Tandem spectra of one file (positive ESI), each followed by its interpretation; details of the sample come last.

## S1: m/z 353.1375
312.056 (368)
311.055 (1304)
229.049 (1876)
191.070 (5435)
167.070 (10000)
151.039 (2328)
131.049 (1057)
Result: Ranked ion formulas (unconfirmed): C21H21O5+ (65% of fragment height). If C21H21O5+: peaks explained: 229.049 C13H9O4+, 191.070 C11H11O3+, 167.070 C9H11O3+, 151.039 C8H7O3+, 131.049 C9H7O+. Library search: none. Eluted at 613 s.

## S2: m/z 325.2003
289.179 (4253) [C18H25O3+]
279.066 (1249)
271.170 (607)
219.028 (687)
181.050 (1486) [C9H9O4+]
171.044 (10000) [C11H7O2+]
163.075 (1072) [C10H11O2+]
151.039 (1334) [C8H7O3+]
145.065 (2341) [C10H9O+]
137.059 (1208) [C8H9O2+]
135.080 (690) [C9H11O+]
131.049 (641) [C9H7O+]
125.096 (1666) [C8H13O+]
109.101 (512) [C8H13+]
107.085 (632) [C8H11+]
97.101 (1493) [C7H13+]
95.085 (696) [C7H11+]
83.085 (693) [C6H11+]
Result: Best ion formula, uncertain: C18H29O5+. (p = 0.58). Eluted at 614 s.

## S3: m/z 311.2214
293.044 (2673)
275.200 (4025) [C18H27O2+]
257.190 (1120) [C18H25O+]
250.058 (1587)
249.054 (10000)
221.059 (2065)
147.117 (1179) [C11H15+]
147.080 (1431) [C10H11O+]
133.101 (1790) [C10H13+]
131.086 (1759) [C10H11+]
119.085 (1568) [C9H11+]
107.049 (2046) [C7H7O+]
95.085 (1618) [C7H11+]
93.070 (1434) [C7H9+]
91.054 (1686) [C7H7+]
81.070 (2270) [C6H9+]
79.054 (1231) [C6H7+]
67.054 (1481) [C5H7+]
Result: The ion is C18H31O4+. (p = 0.98). Eluted at 614 s.

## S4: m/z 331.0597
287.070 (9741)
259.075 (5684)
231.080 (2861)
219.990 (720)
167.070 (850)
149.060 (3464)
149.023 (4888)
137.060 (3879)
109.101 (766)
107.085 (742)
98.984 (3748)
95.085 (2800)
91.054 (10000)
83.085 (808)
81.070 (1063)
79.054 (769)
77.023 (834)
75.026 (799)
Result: Neutral losses: CO2 to 287.070. Ranked ion formulas (unconfirmed): C20H11O5+ (82% of fragment height). If C20H11O5+: fragments: 287.070 C19H11O3+, 259.075 C18H11O2+, 231.080 C17H11O+, 149.023 C8H5O3+. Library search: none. Eluted at 616 s.

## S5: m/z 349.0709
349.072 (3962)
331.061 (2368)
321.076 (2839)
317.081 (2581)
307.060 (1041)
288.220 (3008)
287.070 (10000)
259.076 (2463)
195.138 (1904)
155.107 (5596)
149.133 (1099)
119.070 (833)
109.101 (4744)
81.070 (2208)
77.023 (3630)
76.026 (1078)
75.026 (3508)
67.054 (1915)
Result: Best ion formula, uncertain: C20H13O6+. Eluted at 617 s.

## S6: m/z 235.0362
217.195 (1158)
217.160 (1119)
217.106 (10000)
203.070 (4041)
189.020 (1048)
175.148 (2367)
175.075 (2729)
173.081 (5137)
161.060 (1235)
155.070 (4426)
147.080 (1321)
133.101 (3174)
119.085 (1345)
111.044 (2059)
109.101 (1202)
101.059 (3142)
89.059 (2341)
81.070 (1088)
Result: Best ion formula, uncertain: C13H8NaO3+. This ion alone may not settle the call. Some main peaks are unassigned, so the spectrum may be mixed. Eluted at 617 s.

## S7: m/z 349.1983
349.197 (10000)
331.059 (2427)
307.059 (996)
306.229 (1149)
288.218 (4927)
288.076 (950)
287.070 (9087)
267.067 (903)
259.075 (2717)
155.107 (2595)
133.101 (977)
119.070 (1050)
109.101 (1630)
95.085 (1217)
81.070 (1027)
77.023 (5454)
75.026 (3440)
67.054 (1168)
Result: Best ion formula, uncertain: C18H30NaO5+. The call may need more than this one scan. Eluted at 619 s.

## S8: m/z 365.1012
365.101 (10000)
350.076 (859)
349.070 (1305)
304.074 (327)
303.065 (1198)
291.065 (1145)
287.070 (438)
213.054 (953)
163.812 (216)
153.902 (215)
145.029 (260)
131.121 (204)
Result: Ranked ion formulas (unconfirmed): C21H17O6+ (59% of fragment height). The first would be C21H16O6 as [M+H]+. If C21H17O6+: fragments: 349.070 C20H13O6+, 303.065 C19H11O4+, 291.065 C18H11O4+, 287.070 C19H11O3+, 213.054 C13H9O3+, 145.029 C9H5O2+. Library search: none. Eluted at 619 s.

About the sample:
Listed for the study as a whole: Aspergillaceae sp., Meruliaceae sp.
Mass spectrometer: Q Exactive Plus
Extract: 50/50 methanol/water
Material: unwetted wood shavings
Study: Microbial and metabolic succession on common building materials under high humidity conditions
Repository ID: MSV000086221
